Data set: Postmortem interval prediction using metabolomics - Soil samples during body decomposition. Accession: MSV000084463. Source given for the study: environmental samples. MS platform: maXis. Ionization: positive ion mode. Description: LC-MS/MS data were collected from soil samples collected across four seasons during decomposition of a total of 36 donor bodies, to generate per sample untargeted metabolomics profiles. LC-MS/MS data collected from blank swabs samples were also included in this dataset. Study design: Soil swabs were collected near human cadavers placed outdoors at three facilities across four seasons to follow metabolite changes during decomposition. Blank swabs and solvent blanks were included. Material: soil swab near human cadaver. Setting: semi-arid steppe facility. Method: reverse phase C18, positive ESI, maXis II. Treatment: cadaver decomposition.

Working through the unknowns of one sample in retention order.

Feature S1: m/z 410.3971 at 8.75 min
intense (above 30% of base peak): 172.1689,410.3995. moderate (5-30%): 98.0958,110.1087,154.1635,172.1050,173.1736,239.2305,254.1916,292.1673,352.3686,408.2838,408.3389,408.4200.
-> Fragments with one fitting formula: 98.0958 C6H12N+. Tentative formulas, best first: C26H52NO2+ 0.34. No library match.

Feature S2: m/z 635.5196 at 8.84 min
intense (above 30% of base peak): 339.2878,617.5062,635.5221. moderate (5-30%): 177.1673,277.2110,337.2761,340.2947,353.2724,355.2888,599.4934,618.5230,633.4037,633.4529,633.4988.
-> Ion formula probably C39H71O6+. A better scan would help confirm this.

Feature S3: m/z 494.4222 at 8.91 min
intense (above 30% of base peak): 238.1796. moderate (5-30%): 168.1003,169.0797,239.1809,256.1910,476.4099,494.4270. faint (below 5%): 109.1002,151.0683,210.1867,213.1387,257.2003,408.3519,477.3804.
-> Neutral losses: H2O to 476.4099. Tentative formulas, best first: C30H56NO4+ 0.81. Top candidate: [M+H]+ of C30H55NO4. Under C30H56NO4+: assigned ions: 476.4099 C30H54NO3+, 408.3519 C25H46NO3+, 256.1910 C14H26NO3+, 238.1796 C14H24NO2+, 210.1867 C13H24NO+, 168.1003 C9H14NO2+. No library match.

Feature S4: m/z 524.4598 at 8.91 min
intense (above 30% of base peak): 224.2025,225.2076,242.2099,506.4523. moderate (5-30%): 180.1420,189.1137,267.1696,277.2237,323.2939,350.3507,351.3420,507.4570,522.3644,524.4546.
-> Composition C32H62NO4+; not identified further. A better scan would help confirm this.
Annotated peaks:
  506.4523 C32H60NO3+
  323.2939 C21H39O2+
  242.2099 C14H28NO2+
  224.2025 C14H26NO+
  189.1137 C9H17O4+

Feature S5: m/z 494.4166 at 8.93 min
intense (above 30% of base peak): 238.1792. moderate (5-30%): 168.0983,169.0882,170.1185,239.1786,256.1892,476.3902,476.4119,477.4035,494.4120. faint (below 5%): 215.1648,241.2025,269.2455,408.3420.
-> Tentative formulas, best first: C30H56NO4+ 0.60. Under C30H56NO4+: fragments: 476.4119 C30H54NO3+, 256.1892 C14H26NO3+, 239.1786 C18H23+, 238.1792 C14H24NO2+, 170.1185 C9H16NO2+. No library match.

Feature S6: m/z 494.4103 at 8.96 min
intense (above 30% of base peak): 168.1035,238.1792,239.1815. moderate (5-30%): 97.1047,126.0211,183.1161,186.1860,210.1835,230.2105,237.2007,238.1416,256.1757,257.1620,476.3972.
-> Neutral losses: H2O to 476.3972. No formula scored well. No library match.

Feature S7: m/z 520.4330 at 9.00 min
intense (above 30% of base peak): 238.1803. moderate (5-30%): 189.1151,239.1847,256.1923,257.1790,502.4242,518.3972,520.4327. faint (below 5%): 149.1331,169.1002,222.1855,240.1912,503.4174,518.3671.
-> Neutral losses: H2O to 502.4242. Tentative formulas, best first: C29H62NO4S+ 0.10. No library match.

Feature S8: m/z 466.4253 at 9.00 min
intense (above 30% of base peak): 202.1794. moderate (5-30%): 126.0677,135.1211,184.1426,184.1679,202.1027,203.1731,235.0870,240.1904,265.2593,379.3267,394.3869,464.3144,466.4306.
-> Tentative formulas, best first: C29H56NO3+ 0.23. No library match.

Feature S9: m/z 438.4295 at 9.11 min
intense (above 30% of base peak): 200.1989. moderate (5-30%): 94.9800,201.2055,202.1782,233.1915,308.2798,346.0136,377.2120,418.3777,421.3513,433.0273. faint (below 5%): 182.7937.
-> Tentative formulas, best first: C28H56NO2+ 0.50. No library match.

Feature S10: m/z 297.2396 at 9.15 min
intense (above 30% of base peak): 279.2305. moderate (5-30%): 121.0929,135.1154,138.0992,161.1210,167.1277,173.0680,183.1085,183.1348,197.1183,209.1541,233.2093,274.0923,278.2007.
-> Neutral losses: H2O to 279.2305. Tentative formulas, best first: C18H33O3+ 0.82. Top candidate: [M+H]+ of C18H32O3. Under C18H33O3+: assigned ions: 279.2305 C18H31O2+, 233.2093 C13H29O3+, 209.1541 C13H21O2+, 197.1183 C11H17O3+, 135.1154 C10H15+. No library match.

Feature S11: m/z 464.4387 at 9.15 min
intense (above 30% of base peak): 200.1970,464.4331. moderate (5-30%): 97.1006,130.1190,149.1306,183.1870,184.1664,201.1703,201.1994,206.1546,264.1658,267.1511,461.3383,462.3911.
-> Fragments with one fitting formula: 97.1006 C7H13+. No formula scored well. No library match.

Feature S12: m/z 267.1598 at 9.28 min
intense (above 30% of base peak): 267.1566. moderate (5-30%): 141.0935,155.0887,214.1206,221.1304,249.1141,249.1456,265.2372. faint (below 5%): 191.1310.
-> Ion formula probably C15H23O4+. A better scan would help confirm this.

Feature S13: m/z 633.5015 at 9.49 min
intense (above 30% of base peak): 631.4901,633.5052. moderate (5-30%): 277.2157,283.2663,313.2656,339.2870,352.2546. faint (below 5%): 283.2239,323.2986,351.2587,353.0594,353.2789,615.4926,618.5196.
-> Neutral losses: H2O to 615.4926. Tentative formulas, best first: C41H65N2O3+ 0.18. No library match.

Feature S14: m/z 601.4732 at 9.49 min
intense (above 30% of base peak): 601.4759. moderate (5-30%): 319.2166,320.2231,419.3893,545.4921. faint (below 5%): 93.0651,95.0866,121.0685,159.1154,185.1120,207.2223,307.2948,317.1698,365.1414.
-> Ion formula probably C36H66NaO5+. Another ion of the same compound would help confirm this.

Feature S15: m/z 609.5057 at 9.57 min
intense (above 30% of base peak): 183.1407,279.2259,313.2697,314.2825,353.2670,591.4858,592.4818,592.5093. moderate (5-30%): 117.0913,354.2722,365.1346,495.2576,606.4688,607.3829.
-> Neutral losses: NH3 to 592.4818. No formula scored well. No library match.

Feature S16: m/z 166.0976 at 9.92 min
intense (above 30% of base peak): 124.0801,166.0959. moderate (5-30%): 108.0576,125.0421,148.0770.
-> Ion formula probably C8H12N3O+. A better scan would help confirm this.
